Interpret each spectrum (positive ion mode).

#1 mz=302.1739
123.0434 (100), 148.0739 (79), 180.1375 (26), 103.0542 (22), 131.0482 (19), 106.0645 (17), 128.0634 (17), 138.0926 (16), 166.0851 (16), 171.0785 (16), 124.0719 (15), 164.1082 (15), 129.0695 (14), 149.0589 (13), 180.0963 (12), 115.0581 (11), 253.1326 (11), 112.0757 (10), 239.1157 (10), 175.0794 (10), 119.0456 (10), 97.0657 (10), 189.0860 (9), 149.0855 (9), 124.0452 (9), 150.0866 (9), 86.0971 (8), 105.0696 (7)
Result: Likely formula C18H23NO3 ([M+H]+, ion C18H24NO3+). This scan alone may not settle the call. Estimated probability 0.82. Retention time: 5.0 min.
Annotated peaks: 180.1375 = C11H18NO+ | 171.0785 = C12H11O+ | 166.0851 = C9H12NO2+ | 149.0589 = C9H9O2+ | 148.0739 = C9H10NO+ | 131.0482 = C9H7O+ | 129.0695 = C10H9+ | 123.0434 = C7H7O2+ | 112.0757 = C6H10NO+ | 106.0645 = C7H8N+ | 105.0696 = C8H9+ | 103.0542 = C8H7+ | 97.0657 = C6H9O+ | 86.0971 = C5H12N+
Candidates for C18H23NO3 [M+H]+, with the chance of each: O=C(C=CC=CCCc1ccc(O)c(O)c1)N1CCCCC1 (in silico): 0.14 | not listed: 0.86

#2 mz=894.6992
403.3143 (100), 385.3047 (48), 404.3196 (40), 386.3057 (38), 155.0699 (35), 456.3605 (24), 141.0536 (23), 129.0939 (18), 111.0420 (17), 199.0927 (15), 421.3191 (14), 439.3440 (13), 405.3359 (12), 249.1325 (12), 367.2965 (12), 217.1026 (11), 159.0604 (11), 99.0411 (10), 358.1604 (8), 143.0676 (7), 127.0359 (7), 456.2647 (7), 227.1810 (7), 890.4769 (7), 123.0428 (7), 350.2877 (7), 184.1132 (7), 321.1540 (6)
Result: Likely formula C26H46O5 ([2M+NH4]+, ion C52H96NO10+). Another ion of the same compound would help confirm this. Estimated probability 0.81. Retention time: 5.3 min.
Annotated peaks: 403.3143 = C26H43O3+ | 386.3057 = C25H40NO2+ | 385.3047 = C26H41O2+ | 367.2965 = C26H39O+ | 350.2877 = C18H40NO5+ | 321.1540 = C14H25O8+ | 249.1325 = C11H21O6+ | 199.0927 = C10H15O4+ | 155.0699 = C8H11O3+ | 143.0676 = C7H11O3+ | 141.0536 = C7H9O3+ | 123.0428 = C7H7O2+ | 111.0420 = C6H7O2+

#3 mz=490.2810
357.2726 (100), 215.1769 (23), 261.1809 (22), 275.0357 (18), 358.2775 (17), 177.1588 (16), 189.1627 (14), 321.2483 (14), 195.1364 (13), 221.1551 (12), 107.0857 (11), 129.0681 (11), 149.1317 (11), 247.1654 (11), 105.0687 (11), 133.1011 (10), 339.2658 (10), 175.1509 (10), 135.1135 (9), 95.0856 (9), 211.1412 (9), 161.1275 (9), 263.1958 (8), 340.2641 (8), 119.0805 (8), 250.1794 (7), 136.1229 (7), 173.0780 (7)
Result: The ion is C24H44NO7S+. Estimated probability 0.90. Retention time: 5.2 min.
Annotated peaks: 339.2658 = C21H39OS+ | 263.1958 = C17H27O2+ | 261.1809 = C17H25O2+ | 247.1654 = C16H23O2+ | 221.1551 = C11H25O2S+ | 215.1769 = C16H23+ | 195.1364 = C12H19O2+ | 189.1627 = C14H21+ | 175.1509 = C10H23S+ | 173.0780 = C8H13O4+ | 149.1317 = C11H17+ | 133.1011 = C10H13+ | 129.0681 = C10H9+ | 107.0857 = C8H11+ | 105.0687 = C8H9+ | 95.0856 = C7H11+

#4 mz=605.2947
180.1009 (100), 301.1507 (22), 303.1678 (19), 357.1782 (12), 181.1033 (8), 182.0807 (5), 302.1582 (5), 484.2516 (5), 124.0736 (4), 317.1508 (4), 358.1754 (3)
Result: Likely formula C33H40N4O7 ([M+H]+, ion C33H41N4O7+). Likely class: Tetrapyrroles and derivatives. Estimated probability 0.90. Retention time: 4.7 min.
Annotated peaks: 484.2516 = C30H34N3O3+ | 303.1678 = C17H23N2O3+ | 302.1582 = C14H24NO6+ | 182.0807 = C9H12NO3+ | 180.1009 = C10H14NO2+ | 124.0736 = C7H10NO+

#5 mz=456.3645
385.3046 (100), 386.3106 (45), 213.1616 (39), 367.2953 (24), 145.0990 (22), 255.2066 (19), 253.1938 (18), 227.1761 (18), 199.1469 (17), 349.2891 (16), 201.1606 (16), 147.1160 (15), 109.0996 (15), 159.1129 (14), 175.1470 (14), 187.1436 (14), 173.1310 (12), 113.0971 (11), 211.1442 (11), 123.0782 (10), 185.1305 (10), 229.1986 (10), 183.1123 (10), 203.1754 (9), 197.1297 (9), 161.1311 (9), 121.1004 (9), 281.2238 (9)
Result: [M+NH4]+ of C26H46O5; a weak lead is CC(CCC(O)CCO)C1CCC2C3C(O)CC4CC(O)CCC4(C)C3CC(O)C12C or something close to it. Estimated probability 0.66. Retention time: 5.3 min.
Annotated peaks: 385.3046 = C26H41O2+ (H9NO3 lost) | 367.2953 = C26H39O+ (H11NO4 lost) | 349.2891 = C19H41O5+ | 227.1761 = C17H23+ | 213.1616 = C16H21+ | 211.1442 = C16H19+ | 201.1606 = C15H21+ | 199.1469 = C15H19+ | 197.1297 = C15H17+ | 185.1305 = C14H17+ | 175.1470 = C13H19+ | 173.1310 = C13H17+ | 161.1311 = C12H17+ | 147.1160 = C11H15+ | 145.0990 = C11H13+ | 123.0782 = C8H11O+ | 121.1004 = C9H13+ | 113.0971 = C7H13O+ | 109.0996 = C8H13+
Candidates for C26H46O5 [M+NH4]+, with the chance of each: CC(CCC(O)CCO)C1CCC2C3C(O)CC4CC(O)CCC4(C)C3CC(O)C12C: 0.41 | CC(O)C(O)CCC(C)C1CCC2C3C(O)CC4CC(O)CCC4(C)C3CC(O)C12C: 0.16 | not listed: 0.43

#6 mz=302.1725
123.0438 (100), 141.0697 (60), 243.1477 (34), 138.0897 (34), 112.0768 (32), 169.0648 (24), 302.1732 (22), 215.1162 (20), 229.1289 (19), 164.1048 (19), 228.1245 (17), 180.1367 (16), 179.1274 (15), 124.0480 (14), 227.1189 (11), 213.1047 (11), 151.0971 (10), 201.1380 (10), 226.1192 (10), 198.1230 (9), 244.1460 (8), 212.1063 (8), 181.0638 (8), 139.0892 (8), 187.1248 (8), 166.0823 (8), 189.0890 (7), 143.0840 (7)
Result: Likely formula C18H23NO3 ([M+H]+, ion C18H24NO3+). Estimated probability 0.85. Retention time: 5.1 min.
Annotated peaks: 302.1732 = C18H24NO3+ precursor | 226.1192 = C15H16NO+ (C3H8O2 lost) | 212.1063 = C14H14NO+ (C4H10O2 lost) | 189.0890 = C12H13O2+ | 180.1367 = C11H18NO+ | 169.0648 = C12H9O+ | 164.1048 = C10H14NO+ | 143.0840 = C11H11+ | 141.0697 = C11H9+ | 138.0897 = C8H12NO+ | 123.0438 = C7H7O2+
Candidates for C18H23NO3 [M+H]+, with the chance of each: O=C(C=CC=CCCc1ccc(O)c(O)c1)N1CCCCC1 (in silico): 0.17 | not listed: 0.83

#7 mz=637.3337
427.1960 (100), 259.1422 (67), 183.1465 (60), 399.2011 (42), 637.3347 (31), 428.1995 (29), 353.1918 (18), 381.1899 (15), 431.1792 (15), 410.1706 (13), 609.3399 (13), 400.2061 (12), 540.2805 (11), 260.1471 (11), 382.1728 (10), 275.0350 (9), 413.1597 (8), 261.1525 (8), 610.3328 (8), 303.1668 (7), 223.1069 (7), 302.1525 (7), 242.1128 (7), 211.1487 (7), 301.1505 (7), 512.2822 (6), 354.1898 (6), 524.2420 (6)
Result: Likely formula C33H44N6O7 ([M+H]+, ion C33H45N6O7+). Estimated probability 0.87. Retention time: 5.0 min.
Annotated peaks: 637.3347 = C33H45N6O7+ precursor | 609.3399 = C32H45N6O6+ (CO lost) | 540.2805 = C28H38N5O6+ (C5H7NO lost) | 524.2420 = C27H34N5O6+ | 410.1706 = C22H24N3O5+ | 302.1525 = C21H20NO+ | 261.1525 = C10H21N4O4+ | 259.1422 = C15H19N2O2+ | 242.1128 = C10H16N3O4+ | 223.1069 = C11H15N2O3+
Candidates for C33H44N6O7 [M+H]+, with the chance of each: CC(C)CC1NC(=O)C2CCCN2C(=O)C(NC(=O)C2CCC(=O)N2)C(C(C)C)c2ccc3c(c[nH]c3c2)CC(C(=O)O)NC1=O (in silico): 0.07 | CCC(C)C1NC(=O)C2CCCN2C(=O)C(NC(=O)C2CCC(=O)N2)C(C(C)C)c2ccc3c(c[nH]c3c2)CC(C(=O)O)NC1=O (in silico): 0.07 | not listed: 0.86

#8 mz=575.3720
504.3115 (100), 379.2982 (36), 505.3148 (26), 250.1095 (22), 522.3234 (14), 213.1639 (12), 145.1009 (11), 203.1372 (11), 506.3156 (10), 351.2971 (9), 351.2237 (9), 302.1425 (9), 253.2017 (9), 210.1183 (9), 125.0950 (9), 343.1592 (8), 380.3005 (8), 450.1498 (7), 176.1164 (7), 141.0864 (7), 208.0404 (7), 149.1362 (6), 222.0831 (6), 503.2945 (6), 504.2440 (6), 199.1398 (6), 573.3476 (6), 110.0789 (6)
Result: Ion formula probably C29H55N2O7S+. Another ion of the same compound would help confirm this. Estimated probability 0.69. Retention time: 5.2 min.
Annotated peaks: 522.3234 = C29H48NO5S+ (2 H2O + NH3 lost) | 504.3115 = C29H46NO4S+ (H9NO3 lost) | 503.2945 = C26H47O7S+ (C3H8N2 lost) | 351.2971 = C21H39N2O2+ | 351.2237 = C19H31N2O4+ | 250.1095 = C10H20NO4S+ | 208.0404 = C10H10NO2S+ | 203.1372 = C9H19N2O3+ | 145.1009 = C11H13+ | 125.0950 = C8H13O+

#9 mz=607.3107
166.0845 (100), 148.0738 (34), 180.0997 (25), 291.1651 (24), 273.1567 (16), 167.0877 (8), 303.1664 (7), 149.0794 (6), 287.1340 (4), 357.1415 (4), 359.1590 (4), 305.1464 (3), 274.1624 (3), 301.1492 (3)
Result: Likely formula C33H42N4O7 ([M+H]+, ion C33H43N4O7+). Estimated probability 0.72. Retention time: 5.0 min.
Annotated peaks: 180.0997 = C10H14NO2+ | 166.0845 = C9H12NO2+ | 148.0738 = C9H10NO+

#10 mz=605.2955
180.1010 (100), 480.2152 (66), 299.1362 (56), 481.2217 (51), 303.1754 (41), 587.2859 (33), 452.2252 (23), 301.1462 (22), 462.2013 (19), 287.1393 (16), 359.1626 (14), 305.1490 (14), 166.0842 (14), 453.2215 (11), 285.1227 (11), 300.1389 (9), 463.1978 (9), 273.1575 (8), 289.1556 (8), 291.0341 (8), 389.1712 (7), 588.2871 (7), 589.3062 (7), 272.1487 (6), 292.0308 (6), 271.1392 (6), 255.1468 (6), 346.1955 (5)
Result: Likely formula C33H40N4O7 ([M+H]+, ion C33H41N4O7+). Likely class: Tetrapyrroles and derivatives. This scan alone may not settle the call. Estimated probability 0.91. Retention time: 4.9 min.
Annotated peaks: 587.2859 = C33H39N4O6+ (H2O lost) | 481.2217 = C28H33O7+ | 480.2152 = C31H30NO4+ | 359.1626 = C24H23O3+ | 301.1462 = C12H21N4O5+ | 291.0341 = C11H7N4O6+ | 273.1575 = C16H21N2O2+ | 272.1487 = C13H22NO5+ | 255.1468 = C16H19N2O+ | 180.1010 = C10H14NO2+ | 166.0842 = C9H12NO2+

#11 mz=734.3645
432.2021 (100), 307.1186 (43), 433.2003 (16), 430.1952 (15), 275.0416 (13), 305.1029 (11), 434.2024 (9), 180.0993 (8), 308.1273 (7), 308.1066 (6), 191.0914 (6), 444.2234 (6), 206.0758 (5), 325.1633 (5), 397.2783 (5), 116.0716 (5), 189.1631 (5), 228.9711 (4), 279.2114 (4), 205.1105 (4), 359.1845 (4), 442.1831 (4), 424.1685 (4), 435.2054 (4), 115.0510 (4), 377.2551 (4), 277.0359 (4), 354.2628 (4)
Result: Formula candidates: C45H52NO8+ (97% of fragment height). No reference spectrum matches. Retention time: 5.2 min.

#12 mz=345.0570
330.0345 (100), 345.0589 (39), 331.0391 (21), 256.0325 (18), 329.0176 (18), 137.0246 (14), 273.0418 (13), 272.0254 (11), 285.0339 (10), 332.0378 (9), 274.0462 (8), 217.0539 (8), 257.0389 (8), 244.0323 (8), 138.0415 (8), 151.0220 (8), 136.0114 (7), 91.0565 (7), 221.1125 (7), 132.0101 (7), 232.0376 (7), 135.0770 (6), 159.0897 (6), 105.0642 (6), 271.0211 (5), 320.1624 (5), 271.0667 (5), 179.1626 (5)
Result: Formula candidates: C11H14N4O7P+ (82% of fragment height). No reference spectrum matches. Retention time: 5.2 min.

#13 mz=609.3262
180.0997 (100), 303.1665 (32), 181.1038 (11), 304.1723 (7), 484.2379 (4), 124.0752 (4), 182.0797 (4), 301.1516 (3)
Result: Likely formula C33H44N4O7 ([M+H]+, ion C33H45N4O7+). Likely class: Tetrapyrroles and derivatives. Estimated probability 0.87. Retention time: 4.7 min.
Annotated peaks: 484.2379 = C26H34N3O6+ | 180.0997 = C10H14NO2+ | 124.0752 = C7H10NO+
Candidates for C33H44N4O7 [M+H]+, with the chance of each: CCC1=C(C)C(Cc2[nH]c(Cc3[nH]c(CC4NC(=O)C(C)=C4CCO)c(C)c3CCC(=O)O)c(CCC(=O)O)c2C)NC1=O: 0.30 | CC=C1C(=O)NC(Cc2[nH]c(Cc3[nH]c(=CC4NC(=O)C(C)C4CC)c(=CO)c3CCC(=O)O)c(CCC(=O)O)c2C)C1C: 0.04 | CCC1C(=O)NC(Cc2[nH]c(Cc3[nH]c(C=C4NC(=O)C(C)C4CC)c(C)c3CCC(=O)O)c(CCC(=O)O)c2C)C1=CO: 0.04 | not listed: 0.62

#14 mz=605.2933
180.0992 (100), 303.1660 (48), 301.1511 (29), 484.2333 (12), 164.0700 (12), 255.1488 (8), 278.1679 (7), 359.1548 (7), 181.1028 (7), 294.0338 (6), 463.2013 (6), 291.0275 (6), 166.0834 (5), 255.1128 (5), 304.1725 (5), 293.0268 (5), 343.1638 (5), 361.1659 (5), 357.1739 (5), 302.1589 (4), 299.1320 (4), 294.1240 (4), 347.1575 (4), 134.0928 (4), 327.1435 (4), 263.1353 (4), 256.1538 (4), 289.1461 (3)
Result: Likely formula C33H40N4O7 ([M+H]+, ion C33H41N4O7+). Likely class: Tetrapyrroles and derivatives. Estimated probability 0.90. Retention time: 4.7 min.
Annotated peaks: 484.2333 = C27H34NO7+ | 463.2013 = C30H27N2O3+ | 357.1739 = C15H25N4O6+ | 304.1725 = C14H26NO6+ | 302.1589 = C14H24NO6+ | 299.1320 = C12H19N4O5+ | 278.1679 = C11H24N3O5+ | 255.1488 = C16H19N2O+ | 164.0700 = C9H10NO2+

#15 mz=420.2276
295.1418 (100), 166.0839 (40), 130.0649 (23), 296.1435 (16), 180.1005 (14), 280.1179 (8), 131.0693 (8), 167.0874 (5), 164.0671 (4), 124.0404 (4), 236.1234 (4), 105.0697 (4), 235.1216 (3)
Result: Ion formula probably C25H30N3O3+. Estimated probability 0.61. Retention time: 5.3 min.
Annotated peaks: 295.1418 = C18H19N2O2+ | 180.1005 = C10H14NO2+ | 166.0839 = C9H12NO2+ | 130.0649 = C9H8N+

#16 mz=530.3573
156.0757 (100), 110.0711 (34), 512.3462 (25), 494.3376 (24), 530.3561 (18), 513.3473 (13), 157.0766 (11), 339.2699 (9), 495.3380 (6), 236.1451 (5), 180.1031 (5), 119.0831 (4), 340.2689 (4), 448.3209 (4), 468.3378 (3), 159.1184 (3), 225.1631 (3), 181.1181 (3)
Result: [M+H]+ of C30H47N3O5; probably His-DCA, CC(CCC(=O)NC(Cc1cnc[nH]1)C(=O)O)C1CCC2C3CCC4CC(O)CCC4(C)C3CC(O)C12C or a near isomer. Likely class: Steroids and steroid derivatives. Estimated probability 0.73. Retention time: 5.0 min.
Annotated peaks: 530.3561 = C30H48N3O5+ precursor | 512.3462 = C30H46N3O4+ (H2O lost) | 494.3376 = C30H44N3O3+ (2 H2O lost) | 236.1451 = C10H22NO5+ | 156.0757 = C6H10N3O2+ | 119.0831 = C9H11+ | 110.0711 = C5H8N3+

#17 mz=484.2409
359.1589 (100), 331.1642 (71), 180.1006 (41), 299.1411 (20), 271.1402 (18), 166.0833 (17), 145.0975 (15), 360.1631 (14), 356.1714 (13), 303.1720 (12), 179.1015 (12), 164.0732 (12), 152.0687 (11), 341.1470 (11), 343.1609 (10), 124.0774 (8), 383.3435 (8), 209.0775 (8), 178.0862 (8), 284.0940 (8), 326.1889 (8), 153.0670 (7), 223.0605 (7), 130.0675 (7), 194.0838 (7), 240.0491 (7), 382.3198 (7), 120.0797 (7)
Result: Likely formula C26H33N3O6 ([M+H]+, ion C26H34N3O6+). Likely class: Tetrapyrroles and derivatives. This scan alone may not settle the call. Estimated probability 0.88. Retention time: 4.8 min.
Annotated peaks: 356.1714 = C23H22N3O+ | 343.1609 = C19H23N2O4+ | 326.1889 = C24H24N+ | 303.1720 = C22H23O+ | 271.1402 = C16H19N2O2+ | 240.0491 = C10H10NO6+ | 180.1006 = C10H14NO2+ | 179.1015 = C6H15N2O4+ | 178.0862 = C10H12NO2+ | 166.0833 = C9H12NO2+ | 153.0670 = C12H9+ | 152.0687 = C8H10NO2+ | 145.0975 = C6H13N2O2+ | 120.0797 = C8H10N+

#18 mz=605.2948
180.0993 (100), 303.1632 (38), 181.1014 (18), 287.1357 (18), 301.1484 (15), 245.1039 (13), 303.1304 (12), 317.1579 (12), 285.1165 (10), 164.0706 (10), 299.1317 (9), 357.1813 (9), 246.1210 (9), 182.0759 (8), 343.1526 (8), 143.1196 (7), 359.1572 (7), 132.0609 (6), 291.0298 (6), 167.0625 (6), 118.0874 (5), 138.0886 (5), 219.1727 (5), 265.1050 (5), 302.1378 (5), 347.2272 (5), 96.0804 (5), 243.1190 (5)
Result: Ion formula probably C33H41N4O7+. Likely class: Tetrapyrroles and derivatives. Estimated probability 0.54. Retention time: 4.8 min.
Annotated peaks: 303.1632 = C12H23N4O5+ | 302.1378 = C17H20NO4+ | 301.1484 = C12H21N4O5+ | 299.1317 = C12H19N4O5+ | 285.1165 = C11H17N4O5+ | 246.1210 = C13H16N3O2+ | 219.1727 = C15H23O+ | 182.0759 = C4H12N3O5+ | 164.0706 = C9H10NO2+ | 96.0804 = C6H10N+

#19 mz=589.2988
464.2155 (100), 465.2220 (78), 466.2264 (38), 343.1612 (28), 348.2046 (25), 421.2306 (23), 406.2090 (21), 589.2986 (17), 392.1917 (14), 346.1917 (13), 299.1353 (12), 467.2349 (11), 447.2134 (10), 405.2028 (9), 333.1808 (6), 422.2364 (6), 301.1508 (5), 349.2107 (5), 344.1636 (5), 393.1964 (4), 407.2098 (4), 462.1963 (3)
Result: Likely formula C33H40N4O6 ([M+H]+, ion C33H41N4O6+). Likely class: Tetrapyrroles and derivatives. Estimated probability 0.87. Retention time: 4.8 min.
Annotated peaks: 589.2986 = C33H41N4O6+ precursor | 465.2220 = C28H33O6+ | 447.2134 = C28H31O5+ | 392.1917 = C23H26N3O3+ | 348.2046 = C22H26N3O+
Candidates for C33H40N4O6 [M+H]+, with the chance of each: CC=C1C(=CC2=NC(=Cc3[nH]c(CC4NC(=O)C(CC)=C4C)c(C)c3CCC(=O)O)C(CCC(=O)O)=C2C)NC(=O)C1C (in silico): 0.13 | not listed: 0.87

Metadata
Listed for the study as a whole: Homo sapiens, Bacteria
Mass spectrometer: Orbitrap Fusion
Preparation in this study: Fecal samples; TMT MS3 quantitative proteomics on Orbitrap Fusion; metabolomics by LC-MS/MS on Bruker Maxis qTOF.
Dataset: UC Severity Multiomics MSV000082094
Keywords: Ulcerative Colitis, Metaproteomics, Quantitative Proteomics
